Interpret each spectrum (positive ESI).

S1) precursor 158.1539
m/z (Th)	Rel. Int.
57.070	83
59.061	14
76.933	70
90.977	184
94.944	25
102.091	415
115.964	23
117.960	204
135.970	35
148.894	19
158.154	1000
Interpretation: Likely formula C9H19NO ([M+H]+, ion C9H20NO+). Estimated probability 0.77. It comes off at 8.9 min.
Fragment ions: 158.154 = C9H20NO+ (precursor); 102.091 = C5H12NO+; 57.070 = C4H9+

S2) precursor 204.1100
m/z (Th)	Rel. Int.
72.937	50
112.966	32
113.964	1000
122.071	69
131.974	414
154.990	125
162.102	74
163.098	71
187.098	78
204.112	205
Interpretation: By mass alone: 163.098 C8H11N4+, 162.102 C9H12N3+, 122.071 C6H8N3+. Formula: undetermined. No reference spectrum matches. It comes off at 9.0 min.

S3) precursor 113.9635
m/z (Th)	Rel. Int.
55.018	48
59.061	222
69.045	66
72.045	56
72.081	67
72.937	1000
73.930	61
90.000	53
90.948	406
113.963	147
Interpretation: Reads as iron adduct ion (FeC2H4NO+). Estimated probability 0.97. It comes off at 9.0 min.

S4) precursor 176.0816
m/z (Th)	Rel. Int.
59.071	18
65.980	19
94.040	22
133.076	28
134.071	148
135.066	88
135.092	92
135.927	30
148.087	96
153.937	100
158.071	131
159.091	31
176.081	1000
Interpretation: Likely formula C9H9N3O ([M+H]+, ion C9H10N3O+). Estimated probability 0.85. It comes off at 9.3 min.
Fragment ions: 176.081 = C9H10N3O+ (precursor); 158.071 = C9H8N3+; 148.087 = C8H10N3+; 134.071 = C7H8N3+; 133.076 = C8H9N2+; 94.040 = C4H4N3+

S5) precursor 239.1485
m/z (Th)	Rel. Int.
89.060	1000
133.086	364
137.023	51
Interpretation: Tentatively pentaethylene glycol, OCCOCCOCCOCCOCCO (C10H22O6, [M+H]+). Estimated probability 0.65. It comes off at 9.3 min.
Fragment ions: 133.086 = C6H13O3+; 89.060 = C4H9O2+
Structure candidates for C10H22O6 [M+H]+, most likely first: pentaethylene glycol, OCCOCCOCCOCCOCCO (65%); COCC(O)COCCOCCOCCO (3%); none of these (32%)

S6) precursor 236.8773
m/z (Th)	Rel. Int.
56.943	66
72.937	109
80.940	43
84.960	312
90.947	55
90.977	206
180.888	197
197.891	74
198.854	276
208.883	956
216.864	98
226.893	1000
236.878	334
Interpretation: Reads as inorganic or metal-containing ion. Estimated probability 0.80. It comes off at 12.0 min.

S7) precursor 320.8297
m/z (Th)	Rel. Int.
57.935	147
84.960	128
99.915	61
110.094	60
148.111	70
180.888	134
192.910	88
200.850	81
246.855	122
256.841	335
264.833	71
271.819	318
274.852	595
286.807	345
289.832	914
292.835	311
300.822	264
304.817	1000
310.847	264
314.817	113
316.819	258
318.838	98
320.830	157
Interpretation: Reads as inorganic or metal-containing ion. Estimated probability 0.80. It comes off at 12.0 min.

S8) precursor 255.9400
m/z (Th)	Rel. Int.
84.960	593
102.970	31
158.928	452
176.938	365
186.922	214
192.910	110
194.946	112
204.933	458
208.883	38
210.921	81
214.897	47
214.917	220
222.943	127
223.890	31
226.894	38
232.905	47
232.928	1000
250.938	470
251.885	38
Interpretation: Reads as inorganic or metal-containing ion. Estimated probability 0.80. It comes off at 12.0 min.

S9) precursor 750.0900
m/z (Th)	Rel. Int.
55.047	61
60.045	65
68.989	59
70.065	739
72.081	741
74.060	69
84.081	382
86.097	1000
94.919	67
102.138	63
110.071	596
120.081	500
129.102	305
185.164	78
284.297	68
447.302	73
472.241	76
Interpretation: By mass alone: 129.102 C6H13N2O+, 120.081 C8H10N+, 110.071 C5H8N3+, 86.097 C5H12N+, 84.081 C5H10N+, 74.060 C3H8NO+, 72.081 C4H10N+, 70.065 C4H8N+, 60.045 C2H6NO+. Commonly read as 120.081 (phenylalanine immonium), 110.071 (histidine immonium), 86.097 (leucine or isoleucine immonium), though other structures fit. Formula: undetermined. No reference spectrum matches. It comes off at 12.0 min.

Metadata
Sample origin: Mus musculus
Acquired on: Q Exactive
Preparation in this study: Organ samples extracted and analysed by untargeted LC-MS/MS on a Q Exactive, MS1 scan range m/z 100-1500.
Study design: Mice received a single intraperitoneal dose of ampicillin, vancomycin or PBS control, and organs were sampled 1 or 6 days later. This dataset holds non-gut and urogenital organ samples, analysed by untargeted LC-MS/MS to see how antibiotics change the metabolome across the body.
Sex: female
Material: lung
Title: ABX 3D Mouse Plates 22-28
Keywords: 3DMouse
